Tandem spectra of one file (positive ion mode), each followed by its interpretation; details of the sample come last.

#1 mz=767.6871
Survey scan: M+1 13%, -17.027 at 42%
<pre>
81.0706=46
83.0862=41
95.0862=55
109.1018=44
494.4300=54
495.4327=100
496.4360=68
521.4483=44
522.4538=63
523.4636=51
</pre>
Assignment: Tentative composition C46H91N2O6+. This ion alone may not settle the call. Eluted at 17.1 min. Collision energy 27.5.
Peak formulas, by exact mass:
- 81.0706 = C6H9+
- 83.0862 = C6H11+
- 95.0862 = C7H11+
- 109.1018 = C8H13+
- 521.4483 = C32H59NO4+•
- 522.4538 = C32H60NO4+

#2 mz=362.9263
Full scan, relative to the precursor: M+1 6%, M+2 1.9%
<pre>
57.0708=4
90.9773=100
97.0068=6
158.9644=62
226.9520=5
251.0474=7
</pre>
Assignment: Likely salt cluster ion: C5H5O10Na6+. Eluted at 17.1 min. Collision energy 27.5.

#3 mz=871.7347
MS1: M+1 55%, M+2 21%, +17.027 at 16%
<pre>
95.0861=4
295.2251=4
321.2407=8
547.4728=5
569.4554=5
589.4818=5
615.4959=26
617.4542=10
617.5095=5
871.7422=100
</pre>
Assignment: C53H100NaO7+; most likely C53H100O7 as [M+Na]+. No structure assigned. Class: Glycerolipids. A better scan would help confirm this. Eluted at 17.1 min. Collision energy 27.5.
Peak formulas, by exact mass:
- 95.0861 = C7H11+
- 295.2251 = C16H32NaO3+
- 321.2407 = C18H34NaO3+
- 569.4554 = C35H62NaO4+
- 589.4818 = C35H66NaO5+
- 615.4959 = C37H68NaO5+
- 871.7422 = C53H100NaO7+ precursor

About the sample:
Sample origin: Homo sapiens
Instrument: Thermo Q Exactive Orbitrap
Treatment: adipogenic differentiation cocktail
Extract: hexane phase
Material: Adipocyte spheroids
Strain: TERT-hWA
Method: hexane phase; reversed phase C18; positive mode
Time: day 12
Study: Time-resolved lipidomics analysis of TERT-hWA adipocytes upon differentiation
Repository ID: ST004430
